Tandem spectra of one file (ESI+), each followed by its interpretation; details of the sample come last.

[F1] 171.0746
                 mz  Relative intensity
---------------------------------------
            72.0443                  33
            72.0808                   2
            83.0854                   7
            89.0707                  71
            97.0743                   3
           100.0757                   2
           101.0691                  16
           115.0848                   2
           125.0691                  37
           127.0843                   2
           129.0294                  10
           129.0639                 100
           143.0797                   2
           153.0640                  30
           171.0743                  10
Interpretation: Neutral losses: H2O to 153.0640, C2H2O to 129.0639, CH2O2 to 125.0691. By mass alone: 89.0707 C3H9N2O+, 72.0443 C3H6NO+. Formula: undetermined. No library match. Observed at 277 s.

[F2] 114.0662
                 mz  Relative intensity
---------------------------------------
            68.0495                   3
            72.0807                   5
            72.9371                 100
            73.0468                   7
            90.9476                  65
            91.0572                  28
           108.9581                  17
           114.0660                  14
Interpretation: The ion is C4H8N3O+. A better scan would help confirm this. Much of the strong signal is not assigned to this ion. Observed at 276 s.

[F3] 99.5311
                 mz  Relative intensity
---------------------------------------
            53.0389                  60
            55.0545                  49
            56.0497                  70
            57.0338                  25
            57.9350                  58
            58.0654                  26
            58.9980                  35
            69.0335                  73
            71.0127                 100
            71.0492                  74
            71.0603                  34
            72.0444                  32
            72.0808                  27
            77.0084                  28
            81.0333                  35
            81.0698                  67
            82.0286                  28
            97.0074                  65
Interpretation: Formula: undetermined. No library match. Observed at 274 s.

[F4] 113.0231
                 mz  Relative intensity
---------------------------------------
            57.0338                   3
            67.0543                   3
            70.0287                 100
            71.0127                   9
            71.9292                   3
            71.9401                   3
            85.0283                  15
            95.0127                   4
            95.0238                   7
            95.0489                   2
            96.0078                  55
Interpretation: The ion is C5H5O3+. A better scan would help confirm this. Observed at 278 s.

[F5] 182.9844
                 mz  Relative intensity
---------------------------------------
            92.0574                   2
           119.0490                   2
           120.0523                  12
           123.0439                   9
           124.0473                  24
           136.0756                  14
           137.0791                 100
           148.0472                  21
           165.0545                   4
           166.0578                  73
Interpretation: Formula: undetermined. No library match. Observed at 269 s.

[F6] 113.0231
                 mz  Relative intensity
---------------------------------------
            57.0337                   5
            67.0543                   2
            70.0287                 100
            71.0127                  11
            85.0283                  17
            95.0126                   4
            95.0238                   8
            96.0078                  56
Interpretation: The ion is C5H5O3+. A better scan would help confirm this. Observed at 271 s.

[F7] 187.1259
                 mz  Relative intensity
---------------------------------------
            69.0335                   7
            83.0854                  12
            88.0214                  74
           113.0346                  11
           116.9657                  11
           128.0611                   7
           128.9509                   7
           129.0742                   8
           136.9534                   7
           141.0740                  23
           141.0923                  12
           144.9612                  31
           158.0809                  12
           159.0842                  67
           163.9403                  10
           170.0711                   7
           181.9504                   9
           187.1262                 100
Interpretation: Ion formula probably C9H19N2S+. A better scan would help confirm this. Observed at 277 s.

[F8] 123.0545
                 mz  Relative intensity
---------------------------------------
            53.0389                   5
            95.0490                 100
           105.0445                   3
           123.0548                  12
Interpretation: The ion is C6H7N2O+. Observed at 278 s.

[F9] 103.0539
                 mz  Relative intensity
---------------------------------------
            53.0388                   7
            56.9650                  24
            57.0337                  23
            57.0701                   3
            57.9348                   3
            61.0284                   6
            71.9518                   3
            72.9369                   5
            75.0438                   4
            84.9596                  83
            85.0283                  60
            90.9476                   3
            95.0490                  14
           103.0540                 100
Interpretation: The ion is C8H7+. A better scan would help confirm this. Much of the strong signal is not assigned to this ion. Observed at 272 s.

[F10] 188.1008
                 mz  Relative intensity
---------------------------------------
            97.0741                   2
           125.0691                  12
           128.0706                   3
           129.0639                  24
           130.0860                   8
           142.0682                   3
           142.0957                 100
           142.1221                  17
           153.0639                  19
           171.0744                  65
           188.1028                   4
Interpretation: Neutral losses: NH3 to 171.0744, H2O + NH3 to 153.0639, CH2O2 to 142.0957. By mass alone: 130.0860 C6H12NO2+. Formula: undetermined. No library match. Observed at 278 s.

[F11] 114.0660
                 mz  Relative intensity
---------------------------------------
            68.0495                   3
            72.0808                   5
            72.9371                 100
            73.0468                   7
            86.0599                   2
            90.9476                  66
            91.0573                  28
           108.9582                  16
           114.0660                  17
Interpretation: The ion is C4H8N3O+. A better scan would help confirm this. Much of the strong signal is not assigned to this ion. Observed at 267 s.

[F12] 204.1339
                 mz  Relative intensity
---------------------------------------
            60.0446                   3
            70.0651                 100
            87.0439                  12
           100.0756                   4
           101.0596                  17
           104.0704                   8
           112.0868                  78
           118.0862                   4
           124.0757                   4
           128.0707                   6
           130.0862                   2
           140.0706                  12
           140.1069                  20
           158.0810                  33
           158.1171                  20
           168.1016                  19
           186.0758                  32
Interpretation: The ion is C8H18N3O3+. A better scan would help confirm this. Estimated probability 0.92. Observed at 274 s.
Fragment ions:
- 70.0651 = C4H8N+
- 87.0439 = C4H7O2+
- 101.0596 = C5H9O2+
- 104.0704 = C4H10NO2+
- 112.0868 = C5H10N3+ (loss of C3H8O3)
- 128.0707 = C6H10NO2+ (loss of C2H8N2O)
- 140.0706 = C7H10NO2+ (loss of CH8N2O)
- 158.0810 = C7H12NO3+ (loss of CH6N2)

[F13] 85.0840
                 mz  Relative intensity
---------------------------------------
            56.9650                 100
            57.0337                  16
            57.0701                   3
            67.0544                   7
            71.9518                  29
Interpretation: The ion is C5H10N+. What was isolated is the M+1 isotope of that ion. Observed at 272 s.

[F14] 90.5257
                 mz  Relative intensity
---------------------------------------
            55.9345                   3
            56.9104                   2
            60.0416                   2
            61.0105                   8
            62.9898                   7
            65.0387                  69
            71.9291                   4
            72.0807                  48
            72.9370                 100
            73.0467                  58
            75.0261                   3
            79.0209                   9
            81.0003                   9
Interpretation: Formula: undetermined. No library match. Observed at 278 s.

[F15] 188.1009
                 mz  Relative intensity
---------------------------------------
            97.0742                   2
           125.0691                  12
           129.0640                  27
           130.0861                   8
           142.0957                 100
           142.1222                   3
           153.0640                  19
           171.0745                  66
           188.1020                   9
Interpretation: Neutral losses: NH3 to 171.0745, H2O + NH3 to 153.0640, CH2O2 to 142.0957. By mass alone: 130.0861 C6H12NO2+. Formula: undetermined. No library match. Observed at 271 s.

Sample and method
Organism or sample type: Homo sapiens
Sample metadata: method: LC-MS/MS positive, data-dependent MS2 setting IE2; extract: lyophilized; material: stool; treatment: vegan diet
Project: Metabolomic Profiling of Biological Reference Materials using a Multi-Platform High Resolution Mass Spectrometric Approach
